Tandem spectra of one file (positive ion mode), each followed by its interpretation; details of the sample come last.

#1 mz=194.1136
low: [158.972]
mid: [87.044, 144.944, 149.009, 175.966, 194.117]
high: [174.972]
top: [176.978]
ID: Reads as inorganic or metal-containing ion. A better scan would help confirm this. Retention 276 s.

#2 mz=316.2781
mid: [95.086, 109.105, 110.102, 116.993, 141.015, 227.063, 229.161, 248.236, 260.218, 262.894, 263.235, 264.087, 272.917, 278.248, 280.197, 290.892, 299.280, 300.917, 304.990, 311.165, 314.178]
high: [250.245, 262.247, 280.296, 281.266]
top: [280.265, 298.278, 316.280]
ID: Ion formula probably C18H36NO3+. What was isolated is the M+2 isotope of that ion. Retention 285 s.

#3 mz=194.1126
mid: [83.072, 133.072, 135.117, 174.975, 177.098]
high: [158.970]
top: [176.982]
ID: Reads as inorganic or metal-containing ion. Retention 298 s.

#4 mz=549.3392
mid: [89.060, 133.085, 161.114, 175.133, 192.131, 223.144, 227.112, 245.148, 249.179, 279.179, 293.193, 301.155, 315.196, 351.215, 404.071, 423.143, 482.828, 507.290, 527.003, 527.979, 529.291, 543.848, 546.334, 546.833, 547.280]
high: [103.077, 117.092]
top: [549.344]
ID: Mass differences fit C3H6 to 507.290. Small ions: 89.060 C4H9O2+. Retention 331 s.

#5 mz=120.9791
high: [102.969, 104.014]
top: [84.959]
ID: Reads as inorganic or metal-containing ion. A better scan would help confirm this. Retention 351 s.

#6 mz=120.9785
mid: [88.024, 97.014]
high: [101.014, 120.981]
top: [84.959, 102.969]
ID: Reads as inorganic or metal-containing ion. A better scan would help confirm this. Retention 354 s.

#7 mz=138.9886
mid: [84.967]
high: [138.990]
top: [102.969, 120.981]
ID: Reads as inorganic or metal-containing ion. Retention 355 s.

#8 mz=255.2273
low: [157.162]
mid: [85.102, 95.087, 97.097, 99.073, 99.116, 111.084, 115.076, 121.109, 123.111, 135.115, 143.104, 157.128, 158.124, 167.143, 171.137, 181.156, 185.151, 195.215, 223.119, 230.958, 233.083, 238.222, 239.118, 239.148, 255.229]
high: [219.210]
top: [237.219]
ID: Unassigned. Retention 359 s.

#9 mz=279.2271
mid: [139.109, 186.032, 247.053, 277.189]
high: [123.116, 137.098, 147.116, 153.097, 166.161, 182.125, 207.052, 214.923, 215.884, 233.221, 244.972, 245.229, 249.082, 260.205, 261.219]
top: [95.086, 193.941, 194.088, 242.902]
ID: Mass differences fit CH2O2 to 233.221. Retention 360 s.

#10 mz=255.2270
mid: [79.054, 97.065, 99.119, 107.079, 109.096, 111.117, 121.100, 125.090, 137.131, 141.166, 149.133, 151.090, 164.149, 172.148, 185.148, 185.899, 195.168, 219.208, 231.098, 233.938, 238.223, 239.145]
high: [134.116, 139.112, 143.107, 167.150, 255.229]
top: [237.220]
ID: Mass differences fit 2 H2O to 219.208. Retention 362 s.

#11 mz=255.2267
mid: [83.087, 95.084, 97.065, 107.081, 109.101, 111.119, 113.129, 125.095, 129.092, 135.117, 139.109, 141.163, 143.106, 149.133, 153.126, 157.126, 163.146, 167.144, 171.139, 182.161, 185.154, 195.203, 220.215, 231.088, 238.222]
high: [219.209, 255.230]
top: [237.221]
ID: No confident match or formula. Retention 363 s.

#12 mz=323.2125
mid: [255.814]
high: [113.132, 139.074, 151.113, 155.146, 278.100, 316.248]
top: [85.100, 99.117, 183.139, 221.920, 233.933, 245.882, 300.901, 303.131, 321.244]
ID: Small ions: 113.132 C8H17+, 99.117 C7H15+, 85.100 C6H13+. Retention 366 s.

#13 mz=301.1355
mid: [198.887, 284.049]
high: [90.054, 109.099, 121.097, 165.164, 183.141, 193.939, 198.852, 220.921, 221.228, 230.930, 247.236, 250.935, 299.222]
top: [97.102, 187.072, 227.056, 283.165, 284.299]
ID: Small ions: 97.102 C7H13+, 90.054 C3H8NO2+. Retention 374 s.

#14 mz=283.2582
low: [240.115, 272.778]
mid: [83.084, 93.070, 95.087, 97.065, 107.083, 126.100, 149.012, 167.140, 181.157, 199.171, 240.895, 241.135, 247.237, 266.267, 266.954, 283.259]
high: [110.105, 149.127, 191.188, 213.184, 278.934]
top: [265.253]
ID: Mass differences fit 2 H2O to 247.237. Small ions: 83.084 C6H11+. Retention 386 s.

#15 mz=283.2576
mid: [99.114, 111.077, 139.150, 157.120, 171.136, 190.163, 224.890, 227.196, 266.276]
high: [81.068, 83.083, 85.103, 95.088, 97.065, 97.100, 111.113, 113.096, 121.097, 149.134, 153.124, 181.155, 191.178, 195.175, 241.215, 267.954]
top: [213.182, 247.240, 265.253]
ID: Mass differences fit C4H8 to 227.196. Retention 387 s.

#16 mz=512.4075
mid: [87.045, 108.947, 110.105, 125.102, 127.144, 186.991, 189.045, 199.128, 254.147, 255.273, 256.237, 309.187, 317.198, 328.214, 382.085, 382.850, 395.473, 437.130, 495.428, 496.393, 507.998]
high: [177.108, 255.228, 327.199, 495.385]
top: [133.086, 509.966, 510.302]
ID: Mass differences fit NH3 to 495.385. Small ions: 87.045 C4H7O2+. Retention 399 s.

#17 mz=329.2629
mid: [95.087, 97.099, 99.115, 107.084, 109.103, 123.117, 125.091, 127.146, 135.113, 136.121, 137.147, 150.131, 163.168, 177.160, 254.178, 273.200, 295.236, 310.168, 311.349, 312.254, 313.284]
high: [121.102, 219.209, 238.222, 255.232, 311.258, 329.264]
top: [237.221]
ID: Small ions: 121.102 C9H13+, 97.099 C7H13+, 95.087 C7H11+. Retention 402 s.

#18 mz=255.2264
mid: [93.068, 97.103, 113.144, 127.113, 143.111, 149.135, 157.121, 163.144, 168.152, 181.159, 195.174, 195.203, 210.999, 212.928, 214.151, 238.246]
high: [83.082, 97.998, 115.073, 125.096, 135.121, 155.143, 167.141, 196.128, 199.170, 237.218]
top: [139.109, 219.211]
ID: Mass differences fit H2O to 237.218, C2H4O2 to 195.203. Retention 428 s.

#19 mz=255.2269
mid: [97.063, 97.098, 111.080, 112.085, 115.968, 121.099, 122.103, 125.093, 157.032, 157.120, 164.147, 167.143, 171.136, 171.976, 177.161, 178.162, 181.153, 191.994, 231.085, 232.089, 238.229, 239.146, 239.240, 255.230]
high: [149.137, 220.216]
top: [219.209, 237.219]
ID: No annotation. Retention 432 s.

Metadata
Organism or sample type: Homo sapiens
Mass spectrometer: maXis
Study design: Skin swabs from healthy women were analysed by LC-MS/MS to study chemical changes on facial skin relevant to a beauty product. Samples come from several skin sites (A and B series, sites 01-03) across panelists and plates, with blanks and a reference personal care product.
Run details: extract: ethanol-water 1:1; method: C18 reverse phase, ESI positive, maXis; material: facial skin swab; clinical group: healthy
Title: Shiseido skin samples
